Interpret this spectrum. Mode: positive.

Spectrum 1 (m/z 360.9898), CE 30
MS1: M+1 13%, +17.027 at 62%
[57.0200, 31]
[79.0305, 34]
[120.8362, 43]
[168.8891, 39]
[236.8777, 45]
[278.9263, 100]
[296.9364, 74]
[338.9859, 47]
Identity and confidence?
Likely inorganic or metal-containing ion. Estimated probability 0.80. It comes off at 56.3 min.

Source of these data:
Source given for the study: Reticulitermes speratus
Mass spectrometer: Q Exactive
Sample: tissue: Soldier midgut content; isolate: SMC_MT552; organism: Reticulitermes speratus
Repository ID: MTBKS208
